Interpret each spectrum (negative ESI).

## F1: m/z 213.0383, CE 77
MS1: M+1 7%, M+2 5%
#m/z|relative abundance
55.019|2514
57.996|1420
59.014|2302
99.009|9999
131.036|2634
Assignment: No confident formula. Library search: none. Eluted at 3.3 min.

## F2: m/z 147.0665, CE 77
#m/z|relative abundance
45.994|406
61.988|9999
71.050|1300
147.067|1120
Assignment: Ion formula C6H11O4-; adduct and structure open. Some main peaks are unassigned, so the spectrum may be mixed. The spectrum may be mixed. Eluted at 3.6 min.

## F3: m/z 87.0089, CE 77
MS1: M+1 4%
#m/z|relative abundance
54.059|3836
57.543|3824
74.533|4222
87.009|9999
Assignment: Ion formula C3H3O3-; adduct and structure open. A better scan would help confirm this. Eluted at 3.6 min.

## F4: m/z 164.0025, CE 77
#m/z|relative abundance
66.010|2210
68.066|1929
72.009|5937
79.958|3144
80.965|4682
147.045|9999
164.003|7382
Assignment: Ion formula probably C4H6NO4S-. The spectrum may be mixed. Eluted at 4.1 min.

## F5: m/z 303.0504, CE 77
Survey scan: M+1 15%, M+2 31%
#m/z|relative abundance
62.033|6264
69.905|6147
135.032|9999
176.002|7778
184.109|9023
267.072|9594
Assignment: [M+Cl]- of C10H12N4O5; best candidate, uncertain: Inosine, O=c1nc[nH]c2c1ncn2C1OC(CO)C(O)C1O. Eluted at 4.3 min.

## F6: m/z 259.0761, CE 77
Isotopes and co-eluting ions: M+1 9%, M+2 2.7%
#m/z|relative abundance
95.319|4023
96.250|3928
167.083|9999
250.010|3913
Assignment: Ion formula C10H15N2O4S-; adduct and structure open. A better scan would help confirm this. Some main peaks are unassigned, so the spectrum may be mixed. Eluted at 4.5 min.

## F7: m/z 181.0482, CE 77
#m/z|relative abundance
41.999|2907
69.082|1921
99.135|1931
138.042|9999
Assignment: Ion formula probably C5H5N6O2-. (p = 0.89). Eluted at 4.9 min.
Peaks:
41.999: CNO-

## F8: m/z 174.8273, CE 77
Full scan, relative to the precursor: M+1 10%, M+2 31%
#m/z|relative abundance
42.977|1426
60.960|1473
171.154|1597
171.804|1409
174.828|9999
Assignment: Likely inorganic or metal-containing ion. (p = 0.65). Eluted at 5.6 min.

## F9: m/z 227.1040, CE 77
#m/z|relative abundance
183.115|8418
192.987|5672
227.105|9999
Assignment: Likely formula C10H16N2O4 ([M-H]-, ion C10H15N2O4-). A better scan would help confirm this. (p = 0.73) The spectrum may be mixed. Eluted at 6.0 min.
Peaks:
227.105: C10H15N2O4- precursor
183.115: C9H15N2O2-
Ranked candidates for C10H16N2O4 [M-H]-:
19% 3-(3,6-dioxo-5-propan-2-ylpiperazin-2-yl)propanoic acid, CC(C)C1NC(=O)C(CCC(=O)O)NC1=O
7% Pyroglutamylvaline, CC(C)C(NC(=O)C1CCC(=O)N1)C(=O)O
74% not listed

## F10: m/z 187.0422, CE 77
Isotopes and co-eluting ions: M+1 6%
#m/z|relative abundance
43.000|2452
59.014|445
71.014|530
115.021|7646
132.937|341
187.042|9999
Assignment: No confident formula. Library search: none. Eluted at 6.3 min.

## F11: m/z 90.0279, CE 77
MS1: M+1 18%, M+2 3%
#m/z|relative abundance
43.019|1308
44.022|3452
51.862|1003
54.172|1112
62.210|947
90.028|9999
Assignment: Ion formula C3H5O3-; adduct and structure open. The selected precursor is its M+1 isotope peak. Eluted at 6.3 min.

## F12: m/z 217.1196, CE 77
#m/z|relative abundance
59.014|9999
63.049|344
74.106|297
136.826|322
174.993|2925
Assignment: Likely formula C9H18N2O4 ([M-H]-, ion C9H17N2O4-). (p = 0.75) The spectrum may be mixed. Eluted at 6.6 min.
Peaks:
59.014: C2H3O2-

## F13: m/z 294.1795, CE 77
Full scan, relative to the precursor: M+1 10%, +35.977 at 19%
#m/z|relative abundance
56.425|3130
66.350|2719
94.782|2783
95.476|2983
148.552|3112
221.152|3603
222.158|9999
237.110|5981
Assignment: Ion formula C17H25O4-; adduct and structure open. The selected precursor is its M+1 isotope peak. Eluted at 6.8 min.

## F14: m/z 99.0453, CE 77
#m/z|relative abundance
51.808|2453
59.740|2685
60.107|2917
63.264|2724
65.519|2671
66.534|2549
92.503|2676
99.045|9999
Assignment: Ion formula probably C5H7O2-. May be an in-source fragment. Some main peaks are unassigned, so the spectrum may be mixed. Eluted at 6.9 min.

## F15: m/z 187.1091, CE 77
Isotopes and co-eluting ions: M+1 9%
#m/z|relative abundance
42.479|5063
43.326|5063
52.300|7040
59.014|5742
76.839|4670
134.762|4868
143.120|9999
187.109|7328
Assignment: Likely formula C8H16N2O3 ([M-H]-, ion C8H15N2O3-). Some main peaks are unassigned, so the spectrum may be mixed. Eluted at 7.0 min.

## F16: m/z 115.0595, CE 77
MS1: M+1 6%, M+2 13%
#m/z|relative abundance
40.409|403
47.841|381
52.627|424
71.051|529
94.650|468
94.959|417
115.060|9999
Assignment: Ion formula C5H8NO2-; adduct and structure open. The selected precursor is its M+1 isotope peak. Eluted at 7.2 min.

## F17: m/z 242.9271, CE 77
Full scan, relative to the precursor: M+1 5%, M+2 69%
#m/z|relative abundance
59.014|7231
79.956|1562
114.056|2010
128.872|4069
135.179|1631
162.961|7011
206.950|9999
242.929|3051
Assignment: Likely inorganic or metal-containing ion. (p = 0.80). Eluted at 7.3 min.

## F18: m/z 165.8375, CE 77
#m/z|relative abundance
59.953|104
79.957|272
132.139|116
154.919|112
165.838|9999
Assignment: Likely inorganic or metal-containing ion. (p = 0.65). Eluted at 7.6 min.

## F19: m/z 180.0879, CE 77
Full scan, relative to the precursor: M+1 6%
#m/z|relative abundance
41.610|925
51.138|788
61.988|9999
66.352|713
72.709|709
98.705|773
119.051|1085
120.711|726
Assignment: Ion formula C6H14NO5-; adduct and structure open. A better scan would help confirm this. (p = 0.98). Eluted at 7.7 min.

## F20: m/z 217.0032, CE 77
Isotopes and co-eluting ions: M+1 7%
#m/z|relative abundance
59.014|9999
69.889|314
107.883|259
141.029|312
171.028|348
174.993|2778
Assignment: Losses from the precursor: C2H2O to 174.993. Formula candidates: C4H11O6P2- (69% of fragment height). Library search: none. Eluted at 7.7 min.

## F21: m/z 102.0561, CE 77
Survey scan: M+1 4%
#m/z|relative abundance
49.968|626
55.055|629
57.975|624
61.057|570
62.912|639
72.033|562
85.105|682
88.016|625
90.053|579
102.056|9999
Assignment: Ion formula C4H8NO2-; adduct and structure open. Eluted at 8.1 min.

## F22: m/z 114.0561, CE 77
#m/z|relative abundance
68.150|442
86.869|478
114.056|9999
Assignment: Ion formula probably C5H8NO2-. A better scan would help confirm this. Eluted at 8.1 min.

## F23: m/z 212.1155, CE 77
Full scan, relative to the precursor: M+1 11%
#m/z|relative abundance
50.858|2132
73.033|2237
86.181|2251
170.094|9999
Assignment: Likely formula C8H15N5O2 ([M-H]-, ion C8H14N5O2-). A better scan would help confirm this. (p = 0.82). Eluted at 8.2 min.
Peaks:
170.094: C7H12N3O2-

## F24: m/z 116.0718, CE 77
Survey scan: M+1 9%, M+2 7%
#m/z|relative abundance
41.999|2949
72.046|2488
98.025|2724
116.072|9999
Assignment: Likely formula C5H11NO2 ([M-H]-, ion C5H10NO2-). (p = 0.75). Eluted at 8.3 min.
Peaks:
116.072: C5H10NO2- precursor
72.046: C3H6NO-
41.999: CNO-

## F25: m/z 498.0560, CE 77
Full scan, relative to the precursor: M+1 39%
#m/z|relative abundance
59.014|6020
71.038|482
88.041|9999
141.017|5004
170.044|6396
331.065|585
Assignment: No confident formula. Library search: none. Eluted at 9.0 min.

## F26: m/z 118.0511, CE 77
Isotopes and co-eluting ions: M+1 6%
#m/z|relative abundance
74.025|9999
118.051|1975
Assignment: Likely formula C4H9NO3 ([M-H]-, ion C4H8NO3-). A better scan would help confirm this. (p = 0.92). Eluted at 9.1 min.
Peaks:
118.051: C4H8NO3- precursor
74.025: C2H4NO2-
Ranked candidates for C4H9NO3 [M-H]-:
32% threonine, CC(O)C(N)C(=O)O
6% O-methylserine, COCC(N)C(=O)O
3% 2-hydroxy-N-(1-hydroxyethyl)acetamide, CC(O)NC(=O)CO
59% not listed

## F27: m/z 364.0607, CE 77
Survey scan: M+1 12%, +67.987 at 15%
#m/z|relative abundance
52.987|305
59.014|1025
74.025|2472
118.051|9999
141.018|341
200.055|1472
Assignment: Formula candidates: C15H14N3O6S- (93% of fragment height). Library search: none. Eluted at 9.1 min.

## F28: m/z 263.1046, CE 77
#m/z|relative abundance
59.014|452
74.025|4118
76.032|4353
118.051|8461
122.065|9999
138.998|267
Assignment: No confident formula. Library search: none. Eluted at 9.1 min.

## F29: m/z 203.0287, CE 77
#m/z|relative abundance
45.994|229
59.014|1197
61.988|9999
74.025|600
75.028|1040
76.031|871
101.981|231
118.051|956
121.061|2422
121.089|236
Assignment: No confident formula. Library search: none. Eluted at 9.1 min.

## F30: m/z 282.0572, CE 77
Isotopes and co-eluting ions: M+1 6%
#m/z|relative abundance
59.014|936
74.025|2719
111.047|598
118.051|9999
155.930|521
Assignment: No confident formula. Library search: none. Eluted at 9.1 min.

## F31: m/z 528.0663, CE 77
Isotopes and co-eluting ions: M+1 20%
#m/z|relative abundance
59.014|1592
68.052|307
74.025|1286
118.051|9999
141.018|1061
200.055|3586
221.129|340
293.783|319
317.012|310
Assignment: No confident formula. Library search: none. Eluted at 9.1 min.

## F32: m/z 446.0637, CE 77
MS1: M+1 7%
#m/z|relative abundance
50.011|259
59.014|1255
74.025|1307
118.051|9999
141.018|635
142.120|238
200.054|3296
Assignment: No confident formula. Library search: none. Eluted at 9.1 min.

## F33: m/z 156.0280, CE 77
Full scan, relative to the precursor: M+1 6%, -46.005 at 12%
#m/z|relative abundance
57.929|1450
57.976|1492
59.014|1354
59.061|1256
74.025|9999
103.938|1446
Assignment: Ion formula probably C4H7NNaO4-. This ion alone may not settle the call. (p = 0.78). Eluted at 9.8 min.
Peaks:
74.025: C2H4NO2-
59.014: C2H3O2-

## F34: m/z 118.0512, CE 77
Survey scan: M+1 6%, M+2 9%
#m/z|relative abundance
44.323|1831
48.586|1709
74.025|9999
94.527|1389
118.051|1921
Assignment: Likely formula C4H9NO3 ([M-H]-, ion C4H8NO3-). A better scan would help confirm this. (p = 0.91). Eluted at 9.9 min.
Peaks:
118.051: C4H8NO3- precursor
74.025: C2H4NO2-
Ranked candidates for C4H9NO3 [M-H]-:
32% threonine, CC(O)C(N)C(=O)O
12% O-methylserine, COCC(N)C(=O)O
56% not listed

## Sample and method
Species: Escherichia coli
MS platform: Thermo Orbitrap Exploris 240
Strain: clinical isolate
Dose: 4x MIC
Time: 4 h
Material: bacterial cell pellet
Data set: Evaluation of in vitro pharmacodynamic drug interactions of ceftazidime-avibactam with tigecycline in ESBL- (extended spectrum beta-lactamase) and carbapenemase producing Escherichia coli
